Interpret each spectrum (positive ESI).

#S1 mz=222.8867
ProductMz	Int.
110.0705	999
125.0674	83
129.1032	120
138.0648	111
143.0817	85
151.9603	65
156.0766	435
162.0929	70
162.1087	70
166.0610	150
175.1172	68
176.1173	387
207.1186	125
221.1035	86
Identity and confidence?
No annotation. tR 48 s.

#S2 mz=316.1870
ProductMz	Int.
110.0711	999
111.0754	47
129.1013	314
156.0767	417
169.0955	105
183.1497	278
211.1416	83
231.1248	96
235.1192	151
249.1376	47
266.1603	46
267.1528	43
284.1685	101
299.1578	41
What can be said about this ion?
Fragments with one fitting formula: 156.0767 C6H10N3O2+, 110.0711 C5H8N3+. tR 51 s.

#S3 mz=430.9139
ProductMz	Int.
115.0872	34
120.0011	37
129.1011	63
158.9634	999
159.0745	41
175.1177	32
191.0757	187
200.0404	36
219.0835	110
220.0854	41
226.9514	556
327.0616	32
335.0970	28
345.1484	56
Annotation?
Likely salt cluster ion: C6O6F9Na4+. (p = 0.95). tR 55 s.

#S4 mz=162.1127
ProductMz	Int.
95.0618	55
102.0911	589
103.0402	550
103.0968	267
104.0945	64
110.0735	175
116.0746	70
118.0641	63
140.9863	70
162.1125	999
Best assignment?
Ion formula C7H16NO3+; adduct and structure open. This scan alone may not settle the call. tR 57 s.

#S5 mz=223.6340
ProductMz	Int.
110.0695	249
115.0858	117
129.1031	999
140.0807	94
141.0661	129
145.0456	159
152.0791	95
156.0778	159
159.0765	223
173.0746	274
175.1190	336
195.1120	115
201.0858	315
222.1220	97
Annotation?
No confident match or formula. tR 58 s.

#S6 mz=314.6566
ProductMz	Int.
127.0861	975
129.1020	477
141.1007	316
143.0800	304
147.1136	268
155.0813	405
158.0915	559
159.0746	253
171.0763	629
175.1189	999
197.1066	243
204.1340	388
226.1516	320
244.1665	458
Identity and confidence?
Unknown. tR 62 s.

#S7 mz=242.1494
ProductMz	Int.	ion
110.0719	436	C5H8N3+
111.0927	91
125.0703	80	C6H9N2O+
129.1016	99	C6H13N2O+
130.0895	96
141.0652	625	C6H9N2O2+
155.0806	96	C7H11N2O2+
170.0703	301
178.1338	122	C10H16N3+
197.1277	265	C10H17N2O2+
223.1557	104
225.1222	999	C11H17N2O3+
226.1233	143
242.1507	105	precursor
What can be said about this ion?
Ion formula probably C11H20N3O3+. (p = 0.82). tR 62 s.
Ranked candidates for C11H19N3O3 [M+H]+: NCCCCC1NC(=O)C2CC(O)CN2C1=O (in silico) (11%) | CC(C)CC1NC(=O)C(CCC(N)=O)NC1=O (8%) | none of these (81%)

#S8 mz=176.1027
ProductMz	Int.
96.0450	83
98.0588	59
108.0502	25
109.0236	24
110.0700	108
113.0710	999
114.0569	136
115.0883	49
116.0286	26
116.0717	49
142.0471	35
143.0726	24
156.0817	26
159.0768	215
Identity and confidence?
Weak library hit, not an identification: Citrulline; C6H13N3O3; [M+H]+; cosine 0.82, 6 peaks. Formula candidates: C6H14N3O3+, score 0.89. The first would be C6H13N3O3 as [M+H]+. If C6H14N3O3+: peaks explained: 159.0768 C6H11N2O3+, 113.0710 C5H9N2O+, 96.0450 C5H6NO+. Mass differences fit NH3 to 159.0768. tR 63 s.

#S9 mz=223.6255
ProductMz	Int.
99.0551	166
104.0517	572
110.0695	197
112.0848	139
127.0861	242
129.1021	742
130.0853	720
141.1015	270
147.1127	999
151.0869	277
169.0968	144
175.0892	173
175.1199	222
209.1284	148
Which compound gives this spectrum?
Not annotated. tR 65 s.

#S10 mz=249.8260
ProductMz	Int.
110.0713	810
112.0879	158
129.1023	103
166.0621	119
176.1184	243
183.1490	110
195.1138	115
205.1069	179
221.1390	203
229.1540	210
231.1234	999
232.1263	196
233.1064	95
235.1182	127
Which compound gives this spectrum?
Unassigned. tR 65 s.

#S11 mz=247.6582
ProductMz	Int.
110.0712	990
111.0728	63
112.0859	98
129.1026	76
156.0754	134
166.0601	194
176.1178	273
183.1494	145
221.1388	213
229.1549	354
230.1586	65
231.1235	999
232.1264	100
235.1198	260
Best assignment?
Not annotated. tR 67 s.

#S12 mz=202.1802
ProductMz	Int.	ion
97.0374	42
102.0920	999	C5H12NO+
103.0960	60
110.0742	39
110.0960	25
112.0882	34
123.1183	97
129.1021	44
141.1135	29
146.1229	28
152.0833	22
175.1165	34
185.0542	26
202.1791	647	precursor
Best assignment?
[M+H]+ of C11H23NO2; a weak lead is 4-Hydroxy-1-(2-hydroxyethyl)-2,2,6,6-tetramethylpiperidine, CC1(C)CC(O)CC(C)(C)N1CCO or something close to it. This scan alone may not settle the call. (p = 0.55). tR 69 s.
Ranked candidates for C11H23NO2 [M+H]+: 4-Hydroxy-1-(2-hydroxyethyl)-2,2,6,6-tetramethylpiperidine, CC1(C)CC(O)CC(C)(C)N1CCO (46%) | none of these (54%)

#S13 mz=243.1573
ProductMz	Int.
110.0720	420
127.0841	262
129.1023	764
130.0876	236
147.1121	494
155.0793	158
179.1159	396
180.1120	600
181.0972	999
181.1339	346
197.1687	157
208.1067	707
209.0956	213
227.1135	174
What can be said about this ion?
No confident match or formula. tR 70 s.

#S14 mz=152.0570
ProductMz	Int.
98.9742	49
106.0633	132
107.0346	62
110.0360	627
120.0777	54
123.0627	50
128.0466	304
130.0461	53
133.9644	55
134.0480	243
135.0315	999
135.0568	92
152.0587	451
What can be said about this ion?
Ion formula C5H6N5O+; adduct and structure open. Possibly formed in the source. tR 72 s.

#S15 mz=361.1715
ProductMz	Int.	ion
130.0493	351	C5H8NO3+
136.0399	561	C7H6NO2+
148.0616	307
155.0818	308	C7H11N2O2+
164.0350	310	C8H6NO3+
169.1029	665
182.0445	468	C8H8NO4+
185.0552	760	C7H9N2O4+
197.1016	696	C7H17O6+
203.0661	999	C7H11N2O5+
214.1294	721
228.0506	978	C9H10NO6+
245.0779	525	C9H13N2O6+
262.1049	362
Identity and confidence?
[M+H]+ of C14H24N4O7; a weak lead is Val-Asn-Glu, CC(C)C(N)C(=O)NC(CC(N)=O)C(=O)NC(CCC(=O)O)C(=O)O or something close to it. (p = 0.50). tR 73 s.
Ranked candidates for C14H24N4O7 [M+H]+: Val-Asn-Glu, CC(C)C(N)C(=O)NC(CC(N)=O)C(=O)NC(CCC(=O)O)C(=O)O (50%) | Val-Asp-Gln, CC(C)C(N)C(=O)NC(CC(=O)O)C(=O)NC(CCC(N)=O)C(=O)O (6%) | none of these (44%)

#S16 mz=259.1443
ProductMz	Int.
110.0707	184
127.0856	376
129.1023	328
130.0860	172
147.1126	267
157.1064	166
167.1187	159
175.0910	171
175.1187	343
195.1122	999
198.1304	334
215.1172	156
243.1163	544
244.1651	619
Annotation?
Fragments with one fitting formula: 167.1187 C9H15N2O+, 110.0707 C5H8N3+. tR 75 s.

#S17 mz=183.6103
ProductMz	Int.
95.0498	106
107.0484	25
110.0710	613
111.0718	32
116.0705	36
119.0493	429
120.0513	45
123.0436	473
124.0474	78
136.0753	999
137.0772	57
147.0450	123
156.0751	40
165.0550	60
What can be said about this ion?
No confident match or formula. tR 76 s.

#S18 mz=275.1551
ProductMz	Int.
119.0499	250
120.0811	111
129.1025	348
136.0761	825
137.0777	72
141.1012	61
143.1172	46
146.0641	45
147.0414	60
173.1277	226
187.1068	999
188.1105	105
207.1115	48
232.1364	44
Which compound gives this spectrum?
Fragments with one fitting formula: 129.1025 C6H13N2O+. tR 77 s.

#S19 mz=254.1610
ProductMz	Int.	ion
98.0604	49	C5H8NO+
122.0965	21
125.0708	112	C6H9N2O+
166.1333	37
167.1173	342	C9H15N2O+
168.1209	37
194.1284	201	C10H16N3O+
195.1123	999	C10H15N2O2+
196.1154	129
220.1076	23
237.1342	21
254.1610	141	precursor
Identity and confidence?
[M+H]+ of C11H19N5O2; a weak lead is Verpacamide A, NC(N)=NCCCC1NC(=O)C2CCCN2C1=O or something close to it. (p = 0.59). tR 95 s.
Ranked candidates for C11H19N5O2 [M+H]+: Verpacamide A, NC(N)=NCCCC1NC(=O)C2CCCN2C1=O (59%) | none of these (41%)

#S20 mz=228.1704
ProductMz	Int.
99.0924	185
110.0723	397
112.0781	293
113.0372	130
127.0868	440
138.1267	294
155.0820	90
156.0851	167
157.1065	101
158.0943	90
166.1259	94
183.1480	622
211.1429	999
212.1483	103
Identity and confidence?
Ion formula probably C11H22N3O2+. The call may need more than this one scan. tR 96 s.

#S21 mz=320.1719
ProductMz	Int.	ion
98.0608	88	C5H8NO+
107.0497	78	C7H7O+
134.0602	43	C8H8NO+
136.0752	96	C8H10NO+
155.0802	67
175.1177	46
188.1067	71	C12H14NO+
216.1018	154	C13H14NO2+
233.1286	426	C13H17N2O2+
234.1315	65
261.1231	999	C14H17N2O3+
262.1259	160
303.1449	48	C15H19N4O3+
320.1722	191	precursor
Best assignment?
[M+H]+ of C15H21N5O3; a weak lead is N=C(N)NCCCC1NC(=O)C(Cc2ccc(O)cc2)NC1=O or something close to it. (p = 0.66). tR 103 s.
Ranked candidates for C15H21N5O3 [M+H]+: N=C(N)NCCCC1NC(=O)C(Cc2ccc(O)cc2)NC1=O (66%) | none of these (34%)

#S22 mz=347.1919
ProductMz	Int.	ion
130.0490	217	C5H8NO3+
138.0925	116
141.1016	110	C7H13N2O+
154.0500	201	C7H8NO3+
171.0778	145
175.0711	307	C6H11N2O4+
182.0453	107	C8H8NO4+
183.1124	305	C9H15N2O2+
199.0710	230	C8H11N2O4+
200.0552	248	C8H10NO5+
211.1086	149	C10H15N2O3+
216.0979	367	C8H14N3O4+
217.0806	999
234.1113	114
What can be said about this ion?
Likely formula C14H26N4O6 ([M+H]+, ion C14H27N4O6+). (p = 0.99). tR 105 s.
Ranked candidates for C14H26N4O6 [M+H]+: Ile-Asn-Thr, CCC(C)C(N)C(=O)NC(CC(N)=O)C(=O)NC(C(=O)O)C(C)O (10%) | Leu-Asn-Thr, CC(C)CC(N)C(=O)NC(CC(N)=O)C(=O)NC(C(=O)O)C(C)O (8%) | none of these (82%)

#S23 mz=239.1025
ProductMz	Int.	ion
110.0716	73
119.0488	128	C8H7O+
120.0795	37
123.0445	331	C7H7O2+
128.0483	75
129.1007	124
136.0755	999	C8H10NO+
137.0781	62
146.0594	457	C9H8NO+
147.0437	108	C9H7O2+
147.0649	149
165.0544	302	C9H9O3+
166.0573	42
182.0795	64
Best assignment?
Likely Gly-Tyr, NCC(=O)NC(Cc1ccc(O)cc1)C(=O)O or a close isomer (C11H14N2O4, [M+H]+). (p = 0.89). tR 106 s.
Ranked candidates for C11H14N2O4 [M+H]+: Gly-Tyr, NCC(=O)NC(Cc1ccc(O)cc1)C(=O)O (89%) | none of these (11%)

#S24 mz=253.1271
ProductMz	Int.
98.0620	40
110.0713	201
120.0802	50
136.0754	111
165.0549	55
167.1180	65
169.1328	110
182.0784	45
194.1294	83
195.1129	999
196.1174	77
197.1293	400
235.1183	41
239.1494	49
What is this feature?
Fragments with one fitting formula: 120.0802 C8H10N+, 110.0713 C5H8N3+. tR 106 s.

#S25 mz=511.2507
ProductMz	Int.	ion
127.0864	999	C6H11N2O+
128.0906	73
155.0814	820	C7H11N2O2+
171.0759	152	C7H11N2O3+
187.1073	834	C8H15N2O3+
228.0985	72	C9H14N3O4+
244.1288	145	C10H18N3O4+
250.1197	145
268.1285	175	C12H18N3O4+
325.1517	176	C14H21N4O5+
357.1768	469	C15H25N4O6+
358.1776	80
454.2290	360	C20H32N5O7+
511.2506	298	precursor
Annotation?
[M+H]+ of C22H34N6O8; a weak lead is CC(NC(=O)C1CCCN1C(=O)CNC(=O)C1CC(O)CN1C(=O)C1CCCN1C(=O)CN)C(=O)O or something close to it. Likely class: Polypeptides. (p = 0.57). tR 107 s.
Ranked candidates for C22H34N6O8 [M+H]+: CC(NC(=O)C1CCCN1C(=O)CNC(=O)C1CC(O)CN1C(=O)C1CCCN1C(=O)CN)C(=O)O (57%) | none of these (43%)

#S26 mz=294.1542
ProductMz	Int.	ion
102.0542	95	C4H8NO2+
110.0723	89
112.0756	89	C6H10NO+
120.0817	804	C8H10N+
129.1027	292
130.0492	437	C5H8NO3+
147.0765	230
212.1273	451	C11H18NO3+
230.1375	999	C11H20NO4+
231.1404	168
240.1332	113
244.1667	133
258.1346	544	C12H20NO5+
276.1456	155	C12H22NO6+
What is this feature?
Ion formula C12H24NO7+; adduct and structure open. This scan alone may not settle the call. (p = 0.97). tR 109 s.

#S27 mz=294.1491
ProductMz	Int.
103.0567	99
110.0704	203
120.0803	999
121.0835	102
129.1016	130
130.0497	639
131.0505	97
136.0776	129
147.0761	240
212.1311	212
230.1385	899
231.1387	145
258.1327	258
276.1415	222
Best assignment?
Fragments with one fitting formula: 147.0761 C5H11N2O3+, 130.0497 C5H8NO3+, 120.0803 C8H10N+, 110.0704 C5H8N3+. tR 110 s.

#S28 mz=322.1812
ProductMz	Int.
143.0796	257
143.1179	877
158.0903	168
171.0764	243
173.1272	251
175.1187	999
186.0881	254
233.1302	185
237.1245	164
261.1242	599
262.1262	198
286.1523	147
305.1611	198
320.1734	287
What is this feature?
Unassigned. tR 111 s.

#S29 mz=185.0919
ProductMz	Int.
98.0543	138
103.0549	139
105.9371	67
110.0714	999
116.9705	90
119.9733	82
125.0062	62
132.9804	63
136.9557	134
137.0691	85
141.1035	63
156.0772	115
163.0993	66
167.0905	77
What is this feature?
Ion formula C8H13N2O3+; adduct and structure open. This scan alone may not settle the call. tR 112 s.

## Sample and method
Sample origin: Cutibacterium acnes
Instrument: maXis
Preparation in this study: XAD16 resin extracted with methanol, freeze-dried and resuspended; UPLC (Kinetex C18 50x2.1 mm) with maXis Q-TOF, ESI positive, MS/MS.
Sample: medium: BHI with XAD16; treatment: monoculture; method: C18 reversed phase, maXis Q-TOF, ESI positive; setting: anaerobic; extract: methanol-water (4:1); material: culture XAD16 extract; strain: KPA171202
Project: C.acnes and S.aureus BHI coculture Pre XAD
